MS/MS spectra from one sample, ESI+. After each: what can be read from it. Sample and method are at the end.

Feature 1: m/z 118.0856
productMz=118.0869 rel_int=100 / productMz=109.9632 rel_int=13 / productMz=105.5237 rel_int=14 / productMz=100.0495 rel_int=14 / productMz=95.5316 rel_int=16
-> Ion formula probably C5H12NO2+. A better scan would help confirm this. Retention 1.3 min.

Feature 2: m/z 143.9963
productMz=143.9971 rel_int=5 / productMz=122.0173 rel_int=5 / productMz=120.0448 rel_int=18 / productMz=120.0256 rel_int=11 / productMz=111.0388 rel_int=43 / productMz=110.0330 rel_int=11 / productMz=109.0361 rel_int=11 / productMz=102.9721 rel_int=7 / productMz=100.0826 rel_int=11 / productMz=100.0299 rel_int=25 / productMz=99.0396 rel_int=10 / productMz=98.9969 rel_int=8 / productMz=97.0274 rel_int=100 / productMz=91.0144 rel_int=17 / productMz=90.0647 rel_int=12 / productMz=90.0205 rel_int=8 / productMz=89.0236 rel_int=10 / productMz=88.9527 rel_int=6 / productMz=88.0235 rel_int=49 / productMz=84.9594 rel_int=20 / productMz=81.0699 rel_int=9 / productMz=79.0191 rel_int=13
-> No confident match or formula. Retention 1.3 min.

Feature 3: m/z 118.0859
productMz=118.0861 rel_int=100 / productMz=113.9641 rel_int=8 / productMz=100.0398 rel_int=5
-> Ion formula probably C5H12NO2+. A better scan would help confirm this. Retention 2.5 min.

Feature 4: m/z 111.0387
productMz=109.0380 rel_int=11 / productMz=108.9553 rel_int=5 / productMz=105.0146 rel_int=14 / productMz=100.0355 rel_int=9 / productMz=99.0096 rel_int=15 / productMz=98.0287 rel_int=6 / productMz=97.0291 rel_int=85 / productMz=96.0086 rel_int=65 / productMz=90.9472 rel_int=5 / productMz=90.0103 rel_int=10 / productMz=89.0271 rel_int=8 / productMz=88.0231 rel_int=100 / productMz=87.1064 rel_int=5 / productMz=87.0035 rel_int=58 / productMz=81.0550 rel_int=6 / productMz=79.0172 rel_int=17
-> Unknown. Retention 2.6 min.

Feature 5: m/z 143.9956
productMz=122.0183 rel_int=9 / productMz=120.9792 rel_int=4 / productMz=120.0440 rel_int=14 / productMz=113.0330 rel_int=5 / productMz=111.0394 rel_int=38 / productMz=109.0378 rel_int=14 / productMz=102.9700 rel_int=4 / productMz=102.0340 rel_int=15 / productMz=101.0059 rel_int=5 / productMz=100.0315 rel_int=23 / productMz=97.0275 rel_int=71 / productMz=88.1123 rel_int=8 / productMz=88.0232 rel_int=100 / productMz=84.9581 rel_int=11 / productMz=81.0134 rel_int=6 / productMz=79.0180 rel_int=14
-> No annotation. Retention 2.9 min.

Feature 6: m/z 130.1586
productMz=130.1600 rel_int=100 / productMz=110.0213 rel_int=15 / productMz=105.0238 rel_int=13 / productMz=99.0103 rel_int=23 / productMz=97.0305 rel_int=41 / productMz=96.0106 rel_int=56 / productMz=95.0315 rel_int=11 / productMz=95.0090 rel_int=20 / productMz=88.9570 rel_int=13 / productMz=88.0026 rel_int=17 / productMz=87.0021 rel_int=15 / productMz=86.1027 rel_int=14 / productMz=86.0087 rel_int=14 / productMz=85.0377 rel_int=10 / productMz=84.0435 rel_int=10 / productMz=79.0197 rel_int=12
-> Ion formula probably C8H20N+. The call may need more than this one scan. Much of the strong signal is not assigned to this ion. Retention 2.9 min.

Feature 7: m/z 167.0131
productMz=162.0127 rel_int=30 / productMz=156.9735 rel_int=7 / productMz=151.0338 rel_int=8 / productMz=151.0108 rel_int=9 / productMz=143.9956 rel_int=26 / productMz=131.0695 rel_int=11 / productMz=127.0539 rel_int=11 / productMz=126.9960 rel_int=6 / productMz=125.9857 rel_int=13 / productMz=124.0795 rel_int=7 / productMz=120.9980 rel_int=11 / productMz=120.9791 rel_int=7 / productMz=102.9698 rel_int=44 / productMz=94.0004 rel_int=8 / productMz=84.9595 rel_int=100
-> Reads as inorganic or metal-containing ion. Retention 3.3 min.

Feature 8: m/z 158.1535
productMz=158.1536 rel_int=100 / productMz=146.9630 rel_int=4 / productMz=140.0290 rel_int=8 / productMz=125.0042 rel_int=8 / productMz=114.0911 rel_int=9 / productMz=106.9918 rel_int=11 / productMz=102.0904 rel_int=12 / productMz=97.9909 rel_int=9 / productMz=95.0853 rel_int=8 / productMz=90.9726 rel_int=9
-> C9H20NO+; most likely C9H19NO as [M+H]+. No structure assigned. Retention 3.3 min.

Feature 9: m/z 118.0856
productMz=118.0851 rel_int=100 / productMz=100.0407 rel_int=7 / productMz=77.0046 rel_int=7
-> Ion formula probably C5H12NO2+. Retention 3.4 min.

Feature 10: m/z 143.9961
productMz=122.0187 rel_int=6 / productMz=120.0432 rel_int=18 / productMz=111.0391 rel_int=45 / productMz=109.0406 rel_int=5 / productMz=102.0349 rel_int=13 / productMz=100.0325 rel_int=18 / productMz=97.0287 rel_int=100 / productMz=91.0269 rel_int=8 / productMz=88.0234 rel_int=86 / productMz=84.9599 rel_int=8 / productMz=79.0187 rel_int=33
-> Unassigned. Retention 3.6 min.

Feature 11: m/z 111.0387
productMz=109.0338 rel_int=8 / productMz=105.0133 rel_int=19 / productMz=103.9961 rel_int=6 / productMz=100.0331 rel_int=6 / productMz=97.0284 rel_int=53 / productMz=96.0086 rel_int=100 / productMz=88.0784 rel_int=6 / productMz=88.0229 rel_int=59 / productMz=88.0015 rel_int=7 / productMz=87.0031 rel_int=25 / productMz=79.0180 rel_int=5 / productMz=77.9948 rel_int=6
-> Unknown. Retention 3.8 min.

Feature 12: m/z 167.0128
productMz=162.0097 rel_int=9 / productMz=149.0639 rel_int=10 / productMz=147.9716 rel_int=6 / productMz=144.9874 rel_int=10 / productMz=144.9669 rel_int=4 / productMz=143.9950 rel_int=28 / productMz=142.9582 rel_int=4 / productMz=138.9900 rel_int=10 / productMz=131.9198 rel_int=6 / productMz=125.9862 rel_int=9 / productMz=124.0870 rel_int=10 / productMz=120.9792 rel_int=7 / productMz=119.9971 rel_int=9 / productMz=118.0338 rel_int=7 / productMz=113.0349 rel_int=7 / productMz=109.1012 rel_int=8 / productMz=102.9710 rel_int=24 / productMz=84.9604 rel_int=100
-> Reads as inorganic or metal-containing ion. Retention 3.8 min.

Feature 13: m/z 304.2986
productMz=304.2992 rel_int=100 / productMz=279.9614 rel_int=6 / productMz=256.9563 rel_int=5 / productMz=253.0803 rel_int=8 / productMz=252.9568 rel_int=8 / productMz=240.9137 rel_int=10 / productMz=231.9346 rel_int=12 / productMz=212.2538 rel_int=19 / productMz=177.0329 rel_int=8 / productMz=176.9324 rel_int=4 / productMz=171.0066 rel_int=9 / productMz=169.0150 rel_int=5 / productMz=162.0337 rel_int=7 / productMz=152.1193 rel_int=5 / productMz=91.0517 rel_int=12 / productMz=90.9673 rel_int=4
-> Ion formula probably C21H38N+. A better scan would help confirm this. Retention 4.3 min.

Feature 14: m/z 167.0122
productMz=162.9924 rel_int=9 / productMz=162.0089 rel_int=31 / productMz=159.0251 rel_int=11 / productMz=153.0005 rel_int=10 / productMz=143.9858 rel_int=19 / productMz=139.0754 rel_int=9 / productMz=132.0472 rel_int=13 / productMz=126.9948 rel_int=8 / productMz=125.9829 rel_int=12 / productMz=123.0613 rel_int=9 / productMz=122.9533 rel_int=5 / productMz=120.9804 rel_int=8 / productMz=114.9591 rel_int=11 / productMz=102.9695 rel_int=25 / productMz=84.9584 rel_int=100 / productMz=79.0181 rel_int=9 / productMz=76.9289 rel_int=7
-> Reads as inorganic or metal-containing ion. A better scan would help confirm this. Retention 4.4 min.

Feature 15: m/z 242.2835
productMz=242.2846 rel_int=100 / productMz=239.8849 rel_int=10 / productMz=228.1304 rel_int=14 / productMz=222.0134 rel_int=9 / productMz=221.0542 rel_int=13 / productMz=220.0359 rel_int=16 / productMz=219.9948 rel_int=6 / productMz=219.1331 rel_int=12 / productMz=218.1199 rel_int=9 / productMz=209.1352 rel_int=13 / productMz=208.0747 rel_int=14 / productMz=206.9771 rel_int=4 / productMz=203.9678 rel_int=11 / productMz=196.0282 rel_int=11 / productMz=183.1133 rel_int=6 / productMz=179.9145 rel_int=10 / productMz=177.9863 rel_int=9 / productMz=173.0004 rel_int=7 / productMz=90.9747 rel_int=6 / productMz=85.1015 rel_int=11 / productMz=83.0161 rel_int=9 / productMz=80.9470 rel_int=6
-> Ion formula probably C16H36N+. Retention 4.5 min.

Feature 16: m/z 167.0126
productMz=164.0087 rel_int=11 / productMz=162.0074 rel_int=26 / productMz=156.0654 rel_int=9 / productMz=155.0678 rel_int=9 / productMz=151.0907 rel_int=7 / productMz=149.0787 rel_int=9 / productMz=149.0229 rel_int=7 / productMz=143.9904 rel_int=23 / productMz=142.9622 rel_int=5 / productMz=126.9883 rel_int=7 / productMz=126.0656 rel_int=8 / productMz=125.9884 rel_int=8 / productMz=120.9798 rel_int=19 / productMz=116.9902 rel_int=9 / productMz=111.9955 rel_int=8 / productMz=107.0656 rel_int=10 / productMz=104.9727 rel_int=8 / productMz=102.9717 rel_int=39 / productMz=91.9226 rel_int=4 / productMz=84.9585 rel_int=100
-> Reads as inorganic or metal-containing ion. A better scan would help confirm this. Retention 5.0 min.

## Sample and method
Instrument: maXis
Run type: blank
Method: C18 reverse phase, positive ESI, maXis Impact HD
Dataset: HMP cultures full set
Accession: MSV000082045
